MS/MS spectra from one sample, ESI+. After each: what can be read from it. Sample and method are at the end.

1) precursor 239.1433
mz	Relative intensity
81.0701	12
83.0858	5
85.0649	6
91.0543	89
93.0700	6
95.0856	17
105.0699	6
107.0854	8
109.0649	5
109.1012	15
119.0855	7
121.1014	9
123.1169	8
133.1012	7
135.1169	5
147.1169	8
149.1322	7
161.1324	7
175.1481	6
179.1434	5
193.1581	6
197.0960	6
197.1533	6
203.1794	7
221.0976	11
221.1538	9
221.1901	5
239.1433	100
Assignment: Ion formula probably C17H19O+. tR 592 s.
Peak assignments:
  81.0701 = C6H9+ loss of C11H10O
  83.0858 = C6H11+ loss of C11H8O
  85.0649 = C5H9O+ loss of C12H10
  91.0543 = C7H7+ loss of C10H12O
  93.0700 = C7H9+ loss of C10H10O
  95.0856 = C7H11+ loss of C10H8O
  105.0699 = C8H9+ loss of C9H10O
  107.0854 = C8H11+ loss of C9H8O
  109.0649 = C7H9O+ loss of C10H10
  109.1012 = C8H13+ loss of C9H6O
  119.0855 = C9H11+ loss of C8H8O
  121.1014 = C9H13+ loss of C8H6O
  123.1169 = C9H15+ loss of C8H4O
  133.1012 = C10H13+ loss of C7H6O
  135.1169 = C10H15+ loss of C7H4O
  147.1169 = C11H15+ loss of C6H4O
  197.0960 = C14H13O+ loss of C3H6
  239.1433 = C17H19O+ precursor

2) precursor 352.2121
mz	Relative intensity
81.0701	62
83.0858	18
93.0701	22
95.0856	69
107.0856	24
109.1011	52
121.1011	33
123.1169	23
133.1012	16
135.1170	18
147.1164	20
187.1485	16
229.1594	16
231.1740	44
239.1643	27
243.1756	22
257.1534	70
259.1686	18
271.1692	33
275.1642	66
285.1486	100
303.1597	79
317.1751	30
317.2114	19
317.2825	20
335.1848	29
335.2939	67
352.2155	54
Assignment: Tentative formulas, best first: C19H30NO5+ (87% of fragment height). If C19H30NO5+: peaks explained: 335.1848 C19H27O5+, 317.1751 C19H25O4+, 303.1597 C18H23O4+, 285.1486 C18H21O3+, 275.1642 C17H23O3+, 271.1692 C18H23O2+, 259.1686 C17H23O2+, 257.1534 C17H21O2+, 239.1643 C14H23O3+, 231.1740 C16H23O+, 229.1594 C16H21O+, 187.1485 C14H19+, 147.1164 C11H15+, 135.1170 C10H15+, 133.1012 C10H13+, 123.1169 C9H15+, 121.1011 C9H13+, 109.1011 C8H13+, 107.0856 C8H11+, 95.0856 C7H11+, 93.0701 C7H9+, 83.0858 C6H11+, 81.0701 C6H9+. Mass differences fit NH3 to 335.1848, H2O + NH3 to 317.1751. tR 593 s.

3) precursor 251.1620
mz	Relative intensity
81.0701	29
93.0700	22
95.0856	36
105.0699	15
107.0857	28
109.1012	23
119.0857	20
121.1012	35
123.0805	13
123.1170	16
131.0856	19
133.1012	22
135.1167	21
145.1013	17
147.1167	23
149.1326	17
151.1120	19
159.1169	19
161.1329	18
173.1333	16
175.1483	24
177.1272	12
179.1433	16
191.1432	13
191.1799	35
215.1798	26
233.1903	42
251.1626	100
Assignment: C13H24NaO3+; most likely C13H24O3 as [M+Na]+. No structure assigned. This ion alone may not settle the call. tR 594 s.
Peak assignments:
  81.0701 = C6H9+ loss of C7H15NaO3
  93.0700 = C7H9+ loss of C6H15NaO3
  95.0856 = C7H11+ loss of C6H13NaO3
  105.0699 = C8H9+ loss of C5H15NaO3
  107.0857 = C8H11+ loss of C5H13NaO3
  109.1012 = C8H13+ loss of C5H11NaO3
  119.0857 = C9H11+ loss of C4H13NaO3
  121.1012 = C9H13+ loss of C4H11NaO3
  123.0805 = C8H11O+ loss of C5H13NaO2
  123.1170 = C9H15+ loss of C4H9NaO3
  131.0856 = C10H11+ loss of C3H13NaO3
  133.1012 = C10H13+ loss of C3H11NaO3
  135.1167 = C10H15+ loss of C3H9NaO3
  145.1013 = C11H13+ loss of C2H11NaO3
  147.1167 = C11H15+ loss of C2H9NaO3
  149.1326 = C11H17+ loss of C2H7NaO3
  151.1120 = C10H15O+ loss of C3H9NaO2
  159.1169 = C12H15+ loss of CH9NaO3
  161.1329 = C12H17+ loss of CH7NaO3
  173.1333 = C13H17+ loss of H7NaO3
  175.1483 = C13H19+ loss of H5NaO3
  177.1272 = C12H17O+ loss of CH7NaO2
  179.1433 = C12H19O+ loss of CH5NaO2
  191.1432 = C13H19O+ loss of H5NaO2
  251.1626 = C13H24NaO3+ precursor

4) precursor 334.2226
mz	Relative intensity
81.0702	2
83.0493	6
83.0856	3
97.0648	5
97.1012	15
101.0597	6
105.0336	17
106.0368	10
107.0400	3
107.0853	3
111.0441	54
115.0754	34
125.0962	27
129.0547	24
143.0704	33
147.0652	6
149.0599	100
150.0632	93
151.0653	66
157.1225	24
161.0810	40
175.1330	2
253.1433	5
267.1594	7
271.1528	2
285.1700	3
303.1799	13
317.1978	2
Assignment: C16H32NO6+; most likely C16H28O6 as [M+NH4]+. No structure assigned. Likely class: Fatty Acyls. This scan alone may not settle the call. tR 595 s.
Peak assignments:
  83.0493 = C5H7O+
  97.0648 = C6H9O+
  97.1012 = C7H13+
  101.0597 = C5H9O2+
  105.0336 = C7H5O+
  111.0441 = C6H7O2+
  115.0754 = C6H11O2+
  125.0962 = C8H13O+
  129.0547 = C6H9O3+
  143.0704 = C7H11O3+ loss of C9H21NO3
  147.0652 = C6H11O4+ loss of C10H21NO2
  149.0599 = C9H9O2+ loss of C7H23NO4
  157.1225 = C9H17O2+ loss of C7H15NO4
  161.0810 = C7H13O4+ loss of C9H19NO2
  253.1433 = C14H21O4+ loss of C2H11NO2
  267.1594 = C15H23O4+ loss of CH9NO2
  303.1799 = C15H27O6+ loss of CH5N

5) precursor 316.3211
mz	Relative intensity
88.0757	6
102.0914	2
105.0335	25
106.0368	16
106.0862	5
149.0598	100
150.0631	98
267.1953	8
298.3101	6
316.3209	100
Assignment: The ion is C19H42NO2+. tR 596 s.

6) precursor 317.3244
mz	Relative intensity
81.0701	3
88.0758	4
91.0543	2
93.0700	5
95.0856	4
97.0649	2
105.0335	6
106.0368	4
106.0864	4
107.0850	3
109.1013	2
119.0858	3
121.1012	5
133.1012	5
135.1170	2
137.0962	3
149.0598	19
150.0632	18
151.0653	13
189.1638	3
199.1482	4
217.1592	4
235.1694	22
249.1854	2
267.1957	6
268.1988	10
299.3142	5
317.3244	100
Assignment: The ion is C19H42NO2+. The selected precursor is its M+1 isotope peak. tR 597 s.

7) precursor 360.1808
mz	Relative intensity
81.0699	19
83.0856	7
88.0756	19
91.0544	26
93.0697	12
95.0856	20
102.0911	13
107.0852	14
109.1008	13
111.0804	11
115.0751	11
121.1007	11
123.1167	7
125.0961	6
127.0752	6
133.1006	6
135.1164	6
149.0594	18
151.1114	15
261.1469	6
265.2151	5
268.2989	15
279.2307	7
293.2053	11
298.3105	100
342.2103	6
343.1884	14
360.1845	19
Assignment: The ion is C20H26NO5+. This scan alone may not settle the call. tR 597 s.
Peak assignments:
  81.0699 = C6H9+
  83.0856 = C6H11+
  91.0544 = C7H7+
  93.0697 = C7H9+
  95.0856 = C7H11+
  107.0852 = C8H11+
  109.1008 = C8H13+
  111.0804 = C7H11O+
  115.0751 = C6H11O2+
  121.1007 = C9H13+
  123.1167 = C9H15+
  125.0961 = C8H13O+
  127.0752 = C7H11O2+
  133.1006 = C10H13+
  135.1164 = C10H15+
  149.0594 = C9H9O2+
  151.1114 = C10H15O+
  360.1845 = C20H26NO5+ precursor

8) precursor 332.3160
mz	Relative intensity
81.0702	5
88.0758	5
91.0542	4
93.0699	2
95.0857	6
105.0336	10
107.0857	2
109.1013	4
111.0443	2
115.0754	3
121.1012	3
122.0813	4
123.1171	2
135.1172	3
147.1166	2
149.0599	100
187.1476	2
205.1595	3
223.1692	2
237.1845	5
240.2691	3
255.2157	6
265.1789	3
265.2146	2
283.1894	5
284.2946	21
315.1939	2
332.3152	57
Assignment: Ion formula probably C19H42NO3+. This scan alone may not settle the call. tR 598 s.

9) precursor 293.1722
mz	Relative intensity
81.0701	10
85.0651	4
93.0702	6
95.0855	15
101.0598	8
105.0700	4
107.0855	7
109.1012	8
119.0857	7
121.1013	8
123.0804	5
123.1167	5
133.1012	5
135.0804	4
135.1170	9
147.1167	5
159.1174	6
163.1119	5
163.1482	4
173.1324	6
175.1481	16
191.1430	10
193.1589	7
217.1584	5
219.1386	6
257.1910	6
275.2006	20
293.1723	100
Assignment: C15H26NaO4+; most likely C15H26O4 as [M+Na]+. No structure assigned. tR 599 s.
Peak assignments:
  81.0701 = C6H9+
  85.0651 = C5H9O+
  93.0702 = C7H9+
  95.0855 = C7H11+ loss of C8H15NaO4
  101.0598 = C5H9O2+ loss of C10H17NaO2
  105.0700 = C8H9+ loss of C7H17NaO4
  107.0855 = C8H11+ loss of C7H15NaO4
  109.1012 = C8H13+ loss of C7H13NaO4
  119.0857 = C9H11+ loss of C6H15NaO4
  121.1013 = C9H13+ loss of C6H13NaO4
  123.0804 = C8H11O+ loss of C7H15NaO3
  123.1167 = C9H15+ loss of C6H11NaO4
  133.1012 = C10H13+ loss of C5H13NaO4
  135.0804 = C9H11O+ loss of C6H15NaO3
  135.1170 = C10H15+ loss of C5H11NaO4
  147.1167 = C11H15+ loss of C4H11NaO4
  159.1174 = C12H15+ loss of C3H11NaO4
  163.1119 = C11H15O+ loss of C4H11NaO3
  163.1482 = C12H19+ loss of C3H7NaO4
  173.1324 = C13H17+ loss of C2H9NaO4
  175.1481 = C13H19+ loss of C2H7NaO4
  191.1430 = C13H19O+ loss of C2H7NaO3
  193.1589 = C13H21O+ loss of C2H5NaO3
  217.1584 = C15H21O+ loss of H5NaO3
  219.1386 = C14H19O2+ loss of CH7NaO2
  293.1723 = C15H26NaO4+ precursor

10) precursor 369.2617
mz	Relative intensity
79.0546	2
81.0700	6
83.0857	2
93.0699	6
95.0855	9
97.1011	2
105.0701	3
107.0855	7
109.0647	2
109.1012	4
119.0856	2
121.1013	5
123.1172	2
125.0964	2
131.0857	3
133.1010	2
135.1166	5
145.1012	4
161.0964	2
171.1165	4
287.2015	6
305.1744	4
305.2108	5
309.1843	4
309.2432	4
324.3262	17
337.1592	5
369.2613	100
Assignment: C19H38NaO5+; most likely C19H38O5 as [M+Na]+. No structure assigned. Likely class: Fatty Acyls. This ion alone may not settle the call. tR 600 s.
Peak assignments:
  79.0546 = C6H7+
  81.0700 = C6H9+
  83.0857 = C6H11+
  93.0699 = C7H9+
  95.0855 = C7H11+
  97.1011 = C7H13+
  105.0701 = C8H9+
  107.0855 = C8H11+
  109.0647 = C7H9O+
  109.1012 = C8H13+
  119.0856 = C9H11+
  121.1013 = C9H13+
  123.1172 = C9H15+
  125.0964 = C8H13O+
  131.0857 = C10H11+
  133.1010 = C10H13+
  135.1166 = C10H15+
  145.1012 = C11H13+
  161.0964 = C11H13O+
  171.1165 = C13H15+ loss of C6H23NaO5
  309.2432 = C19H33O3+ loss of H5NaO2
  369.2613 = C19H38NaO5+ precursor

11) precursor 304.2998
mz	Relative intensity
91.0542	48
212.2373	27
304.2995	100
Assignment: [M]+ of C21H38N: Benzododecinium, CCCCCCCCCCCC[N+](C)(C)Cc1ccccc1, or an isomer much like it. tR 602 s.
Chance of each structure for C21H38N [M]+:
  Benzododecinium, CCCCCCCCCCCC[N+](C)(C)Cc1ccccc1 (0.97)
  something else (0.03)
Peak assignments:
  91.0542 = C7H7+
  212.2373 = C14H30N+ loss of C7H8
  304.2995 = C21H38N+ precursor

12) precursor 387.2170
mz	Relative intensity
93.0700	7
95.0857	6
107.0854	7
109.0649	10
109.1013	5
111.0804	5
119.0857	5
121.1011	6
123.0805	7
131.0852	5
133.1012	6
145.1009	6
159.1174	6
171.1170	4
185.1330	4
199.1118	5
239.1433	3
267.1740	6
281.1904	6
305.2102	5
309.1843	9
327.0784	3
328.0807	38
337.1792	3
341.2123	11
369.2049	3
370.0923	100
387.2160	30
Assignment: Ion formula probably C23H31O5+. Much of the strong signal is not assigned to this ion. tR 603 s.

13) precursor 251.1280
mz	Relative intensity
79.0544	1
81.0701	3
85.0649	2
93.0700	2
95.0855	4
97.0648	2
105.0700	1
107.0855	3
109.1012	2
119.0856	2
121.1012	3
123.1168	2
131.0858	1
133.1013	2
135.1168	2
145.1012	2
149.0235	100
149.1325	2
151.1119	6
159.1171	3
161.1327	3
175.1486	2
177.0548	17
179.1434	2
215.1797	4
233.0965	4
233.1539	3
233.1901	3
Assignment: C14H19O4+; most likely C14H18O4 as [M+H]+. No structure assigned. Likely class: Benzene and substituted derivatives. tR 605 s.
Chance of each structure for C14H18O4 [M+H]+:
  2-O-butyl 1-O-ethyl benzene-1,2-dicarboxylate, CCCCOC(=O)c1ccccc1C(=O)OCC (0.30)
  1-O-ethyl 2-O-(2-methylpropyl) benzene-1,2-dicarboxylate, CCOC(=O)c1ccccc1C(=O)OCC(C)C (0.04)
  something else (0.66)
Peak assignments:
  95.0855 = C7H11+ loss of C7H8O4
  149.0235 = C8H5O3+ loss of C6H14O
  151.1119 = C10H15O+ loss of C4H4O3
  177.0548 = C10H9O3+ loss of C4H10O

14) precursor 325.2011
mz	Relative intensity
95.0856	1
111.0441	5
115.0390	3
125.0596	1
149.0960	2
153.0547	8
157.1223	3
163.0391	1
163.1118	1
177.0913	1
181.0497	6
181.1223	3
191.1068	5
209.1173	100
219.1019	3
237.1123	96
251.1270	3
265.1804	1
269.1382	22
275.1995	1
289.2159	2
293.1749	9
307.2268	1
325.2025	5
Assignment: C18H29O5+; most likely C18H28O5 as [M+H]+. No structure assigned. tR 606 s.
Peak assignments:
  111.0441 = C6H7O2+
  153.0547 = C8H9O3+ loss of C10H20O2
  181.0497 = C9H9O4+ loss of C9H20O
  191.1068 = C12H15O2+ loss of C6H14O3
  209.1173 = C12H17O3+ loss of C6H12O2
  237.1123 = C13H17O4+ loss of C5H12O
  269.1382 = C14H21O5+ loss of C4H8
  293.1749 = C17H25O4+ loss of CH4O
  325.2025 = C18H29O5+ precursor

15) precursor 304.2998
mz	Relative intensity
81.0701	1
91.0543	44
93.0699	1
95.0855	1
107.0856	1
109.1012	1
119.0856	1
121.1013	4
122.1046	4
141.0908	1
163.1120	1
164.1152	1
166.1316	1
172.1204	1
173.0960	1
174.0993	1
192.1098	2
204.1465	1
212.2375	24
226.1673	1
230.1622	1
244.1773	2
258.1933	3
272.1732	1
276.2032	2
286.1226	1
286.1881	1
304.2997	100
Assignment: The ion is C21H38N+. Likely class: Benzene and substituted derivatives. This scan alone may not settle the call. tR 608 s.
Peak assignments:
  91.0543 = C7H7+
  121.1013 = C9H13+ loss of C12H25N
  212.2375 = C14H30N+ loss of C7H8
  304.2997 = C21H38N+ precursor

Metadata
Source given for the study: environmental samples
Instrument: Q Exactive
Sample metadata: material: dissolved organic matter from seawater (PPL extract); extract: solid phase extraction (PPL), methanol; method: C18 reverse phase, Q Exactive, positive ESI
Project: Lab ETNP 2017 and 2018
Keywords: DOM, marine metabolomes
MassIVE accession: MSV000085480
